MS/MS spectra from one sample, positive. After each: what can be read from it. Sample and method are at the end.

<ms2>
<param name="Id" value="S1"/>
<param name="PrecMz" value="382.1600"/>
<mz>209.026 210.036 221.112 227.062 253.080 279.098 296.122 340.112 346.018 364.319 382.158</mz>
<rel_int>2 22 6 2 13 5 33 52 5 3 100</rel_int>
<ann>"" "" "" "" "" "C14H16FN2OS+ (piece *C(C(=O)NC(C)c1nc2ccc(F)cc2s1)C(C)C)" "" "C15H19FN3O3S+ (loss of C3H6)" "" "" "precursor"</ann>
</ms2>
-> Likely CC(C)OC(=O)NC(C(=O)NC(C)c1nc2ccc(F)cc2s1)C(C)C (C18H24FN3O3S, [M+H]+). Retention time: 1.3 min.
Structure candidates for C18H24FN3O3S [M+H]+, most likely first: CC(C)OC(=O)NC(C(=O)NC(C)c1nc2ccc(F)cc2s1)C(C)C 0.79; none of these 0.21

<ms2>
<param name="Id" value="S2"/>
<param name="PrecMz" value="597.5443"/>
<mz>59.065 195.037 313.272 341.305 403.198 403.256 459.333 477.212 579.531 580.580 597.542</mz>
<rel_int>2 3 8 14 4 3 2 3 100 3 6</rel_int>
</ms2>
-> Ranked ion formulas (unconfirmed): C37H73O5+ (score 0.96, explains 40%). If right, neutral C37H72O5, [M+H]+. Assuming C37H73O5+: fragments: 579.531 C37H71O4+, 341.305 C21H41O3+, 313.272 C19H37O3+. Retention time: 14.2 min.

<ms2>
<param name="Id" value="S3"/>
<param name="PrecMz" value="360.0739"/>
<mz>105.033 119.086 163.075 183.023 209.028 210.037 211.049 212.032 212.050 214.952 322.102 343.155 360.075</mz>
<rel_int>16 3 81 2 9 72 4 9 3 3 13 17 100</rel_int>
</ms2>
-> Ranked ion formulas (unconfirmed): C14H18NO8S+ (score 0.28, explains 74%). Retention time: 1.1 min.

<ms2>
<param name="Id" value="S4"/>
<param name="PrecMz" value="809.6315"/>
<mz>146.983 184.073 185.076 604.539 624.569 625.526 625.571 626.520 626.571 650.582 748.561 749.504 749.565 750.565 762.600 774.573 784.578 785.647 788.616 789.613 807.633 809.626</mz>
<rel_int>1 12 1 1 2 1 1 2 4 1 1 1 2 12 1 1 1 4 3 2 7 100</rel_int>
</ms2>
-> Ion formula probably C45H89N2NaO6P+. What was isolated is the M+2 isotope of that ion. Retention time: 7.5 min.

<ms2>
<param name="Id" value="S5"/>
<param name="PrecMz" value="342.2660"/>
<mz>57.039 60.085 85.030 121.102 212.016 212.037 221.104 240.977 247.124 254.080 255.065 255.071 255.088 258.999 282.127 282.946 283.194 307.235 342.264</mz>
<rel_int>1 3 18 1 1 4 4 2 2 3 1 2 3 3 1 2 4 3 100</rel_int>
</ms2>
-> Ion formula C19H36NO4+; adduct and structure open. A better scan would help confirm this. Retention time: 0.6 min.

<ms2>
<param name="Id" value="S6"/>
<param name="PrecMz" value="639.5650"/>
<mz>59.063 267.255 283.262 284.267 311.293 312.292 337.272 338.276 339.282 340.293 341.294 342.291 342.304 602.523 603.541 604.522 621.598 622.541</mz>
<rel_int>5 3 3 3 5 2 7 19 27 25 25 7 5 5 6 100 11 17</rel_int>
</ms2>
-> Ion formula C38H75N2O5+; adduct and structure open. Another ion of the same compound would help confirm this. Retention time: 7.8 min.

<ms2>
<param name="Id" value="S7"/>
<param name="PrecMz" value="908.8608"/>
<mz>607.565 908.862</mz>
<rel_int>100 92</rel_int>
<ann>"C39H75O4+" "precursor"</ann>
</ms2>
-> Ion formula probably C57H114NO6+. Retention time: 13.4 min.

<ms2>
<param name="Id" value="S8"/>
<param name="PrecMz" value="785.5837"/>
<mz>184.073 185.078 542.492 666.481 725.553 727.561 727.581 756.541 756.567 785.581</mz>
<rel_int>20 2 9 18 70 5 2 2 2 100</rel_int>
<ann>"C5H15NO4P+" "" "C36H64NO2+" "" "C42H78O7P+ (loss of CH4N2O)" "" "" "" "" "precursor"</ann>
</ms2>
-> Ion formula probably C43H82N2O8P+. Retention time: 5.9 min.

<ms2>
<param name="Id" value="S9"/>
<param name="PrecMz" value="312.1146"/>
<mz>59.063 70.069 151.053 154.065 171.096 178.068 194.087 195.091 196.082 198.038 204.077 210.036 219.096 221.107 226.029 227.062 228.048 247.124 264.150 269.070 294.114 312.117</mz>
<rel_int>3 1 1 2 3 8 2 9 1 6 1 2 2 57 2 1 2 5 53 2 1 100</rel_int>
<ann>"" "" "" "C11H8N+" "" "C10H12NS+" "" "C13H11N2+" "" "C12H8NS+" "" "C13H8NS+" "" "C15H13N2+ (loss of C2H5NOS)" "" "" "" "C17H15N2+ (loss of H3NOS)" "C17H18N3+ (loss of OS)" "" "" "precursor"</ann>
</ms2>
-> Likely 6-piperazin-1-ylbenzo[b][1,4]benzothiazepine 11-oxide, O=S1c2ccccc2N=C(N2CCNCC2)c2ccccc21 (C17H17N3OS, [M+H]+). Likely class: Benzothiazepines. Retention time: 0.5 min.
Structure candidates for C17H17N3OS [M+H]+, most likely first: 6-piperazin-1-ylbenzo[b][1,4]benzothiazepine 11-oxide, O=S1c2ccccc2N=C(N2CCNCC2)c2ccccc21 0.75; none of these 0.25

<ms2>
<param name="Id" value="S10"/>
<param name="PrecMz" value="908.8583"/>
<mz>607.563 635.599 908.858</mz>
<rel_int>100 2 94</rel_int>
<ann>"C39H75O4+" "" "precursor"</ann>
</ms2>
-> Ion formula probably C57H114NO6+. Retention time: 14.7 min.

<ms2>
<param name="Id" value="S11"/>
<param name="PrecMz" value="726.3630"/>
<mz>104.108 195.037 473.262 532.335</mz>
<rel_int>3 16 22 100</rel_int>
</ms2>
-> Ranked ion formulas (unconfirmed): C43H52NO9+ (score 0.10, explains 91%). Retention time: 2.1 min.

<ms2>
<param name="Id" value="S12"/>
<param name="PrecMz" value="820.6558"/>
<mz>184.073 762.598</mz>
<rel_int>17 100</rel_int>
<ann>"C5H15NO4P+" "C46H83O6P+•"</ann>
</ms2>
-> Ion formula probably C49H91NO6P+. Another ion of the same compound would help confirm this. Retention time: 7.5 min.

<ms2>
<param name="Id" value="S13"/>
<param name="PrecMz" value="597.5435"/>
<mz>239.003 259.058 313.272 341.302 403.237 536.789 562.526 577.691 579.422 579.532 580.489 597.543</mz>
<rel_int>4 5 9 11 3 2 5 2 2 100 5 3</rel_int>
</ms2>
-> Mass differences fit H2O to 579.532. Ranked ion formulas (unconfirmed): C37H73O5+ (score 0.92, explains 36%). If right, neutral C37H72O5, [M+H]+. Assuming C37H73O5+: peaks explained: 579.532 C37H71O4+, 313.272 C19H37O3+. Retention time: 11.8 min.

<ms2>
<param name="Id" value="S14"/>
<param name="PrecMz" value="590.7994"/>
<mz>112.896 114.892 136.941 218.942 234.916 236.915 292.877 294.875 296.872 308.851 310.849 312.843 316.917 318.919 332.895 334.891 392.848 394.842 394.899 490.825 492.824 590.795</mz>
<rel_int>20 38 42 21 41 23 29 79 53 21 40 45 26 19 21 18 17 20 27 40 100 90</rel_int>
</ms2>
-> Reads as inorganic or metal-containing ion. Retention time: 0.4 min.

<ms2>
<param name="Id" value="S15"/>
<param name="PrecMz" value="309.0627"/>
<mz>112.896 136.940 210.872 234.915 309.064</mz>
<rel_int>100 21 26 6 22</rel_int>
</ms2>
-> Reads as inorganic or metal-containing ion. Retention time: 0.4 min.

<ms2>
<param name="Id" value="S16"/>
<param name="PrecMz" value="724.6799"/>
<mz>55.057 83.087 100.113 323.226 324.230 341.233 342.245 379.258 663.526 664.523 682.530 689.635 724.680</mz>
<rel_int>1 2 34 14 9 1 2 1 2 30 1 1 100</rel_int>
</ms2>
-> Small ions: 100.113 C6H14N+, 83.087 C6H11+. Retention time: 14.9 min.

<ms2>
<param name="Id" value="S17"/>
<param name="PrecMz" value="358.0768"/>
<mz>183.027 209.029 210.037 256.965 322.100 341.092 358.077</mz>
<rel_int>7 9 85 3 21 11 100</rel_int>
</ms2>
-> Mass differences fit HCl to 322.100. Ranked ion formulas (unconfirmed): C18H17ClN3OS+ (score 0.81, explains 73%). If right, neutral C18H16ClN3OS, [M+H]+. Assuming C18H17ClN3OS+: peaks explained: 322.100 C18H16N3OS+, 210.037 C13H8NS+, 183.027 C12H7S+. Retention time: 1.0 min.

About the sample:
Species: Homo sapiens
Study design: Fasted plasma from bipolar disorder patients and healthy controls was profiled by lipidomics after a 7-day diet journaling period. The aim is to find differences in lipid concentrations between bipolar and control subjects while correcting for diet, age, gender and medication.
Method: positive mode QTOF
Clinical group: bipolar disorder (type I)
Material: fasted plasma
Project: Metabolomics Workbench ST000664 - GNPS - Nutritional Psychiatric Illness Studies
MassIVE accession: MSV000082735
